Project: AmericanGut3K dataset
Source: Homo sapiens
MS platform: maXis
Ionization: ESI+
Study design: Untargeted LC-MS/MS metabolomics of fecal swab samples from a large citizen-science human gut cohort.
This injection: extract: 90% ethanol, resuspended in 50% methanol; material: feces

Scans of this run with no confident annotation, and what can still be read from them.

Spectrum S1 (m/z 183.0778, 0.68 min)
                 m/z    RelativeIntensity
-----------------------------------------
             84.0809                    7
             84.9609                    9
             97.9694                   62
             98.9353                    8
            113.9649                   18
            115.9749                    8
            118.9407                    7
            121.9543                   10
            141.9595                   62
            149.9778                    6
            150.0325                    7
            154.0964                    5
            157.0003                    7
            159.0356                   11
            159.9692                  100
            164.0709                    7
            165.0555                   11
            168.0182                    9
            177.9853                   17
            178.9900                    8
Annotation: Likely inorganic or metal-containing ion.

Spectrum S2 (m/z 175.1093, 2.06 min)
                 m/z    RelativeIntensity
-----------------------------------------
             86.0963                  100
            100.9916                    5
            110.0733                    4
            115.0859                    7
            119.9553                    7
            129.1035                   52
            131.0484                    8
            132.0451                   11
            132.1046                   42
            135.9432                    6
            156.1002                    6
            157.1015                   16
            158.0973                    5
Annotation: Precursor loses CH2O2 to 129.1035. Low-mass fragments fit 86.0963 C5H12N+. Possible markers: 86.0963 (leucine or isoleucine immonium).

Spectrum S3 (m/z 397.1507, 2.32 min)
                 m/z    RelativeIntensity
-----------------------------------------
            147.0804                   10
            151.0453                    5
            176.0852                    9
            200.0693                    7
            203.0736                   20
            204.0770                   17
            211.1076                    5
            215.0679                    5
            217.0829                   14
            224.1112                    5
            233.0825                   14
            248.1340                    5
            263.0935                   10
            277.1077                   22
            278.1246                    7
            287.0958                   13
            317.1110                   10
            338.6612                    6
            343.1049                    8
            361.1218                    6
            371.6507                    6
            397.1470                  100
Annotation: Ion formula probably C19H25O9+. This scan alone may not settle the call.

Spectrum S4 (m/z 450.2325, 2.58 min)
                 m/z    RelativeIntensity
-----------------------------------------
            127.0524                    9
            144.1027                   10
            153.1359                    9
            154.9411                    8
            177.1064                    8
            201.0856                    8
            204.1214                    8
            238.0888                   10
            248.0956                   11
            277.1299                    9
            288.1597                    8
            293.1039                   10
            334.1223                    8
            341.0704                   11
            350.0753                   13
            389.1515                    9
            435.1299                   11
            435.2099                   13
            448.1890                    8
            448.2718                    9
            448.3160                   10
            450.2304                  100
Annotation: Ion formula probably C19H33N5NaO6+. Another ion of the same compound would help confirm this.

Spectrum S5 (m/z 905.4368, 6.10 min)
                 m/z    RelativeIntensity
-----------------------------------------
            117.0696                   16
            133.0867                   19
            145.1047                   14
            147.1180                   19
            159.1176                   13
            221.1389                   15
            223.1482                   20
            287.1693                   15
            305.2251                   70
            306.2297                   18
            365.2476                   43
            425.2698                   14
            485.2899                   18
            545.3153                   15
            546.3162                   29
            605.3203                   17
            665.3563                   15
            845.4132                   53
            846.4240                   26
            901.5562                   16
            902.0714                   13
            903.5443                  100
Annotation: Precursor loses C2H4O2 to 845.4132. Low-mass fragments fit 117.0696 C9H9+.

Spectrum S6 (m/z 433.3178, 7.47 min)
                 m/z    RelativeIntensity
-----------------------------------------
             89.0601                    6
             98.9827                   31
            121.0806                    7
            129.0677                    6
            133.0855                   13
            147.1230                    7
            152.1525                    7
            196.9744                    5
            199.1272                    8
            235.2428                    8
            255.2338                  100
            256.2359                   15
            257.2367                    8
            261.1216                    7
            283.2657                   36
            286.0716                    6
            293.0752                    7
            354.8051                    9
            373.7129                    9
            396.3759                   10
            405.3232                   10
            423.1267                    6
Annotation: Low-mass fragments fit 147.1230 C5H15N4O+, 89.0601 C4H9O2+.
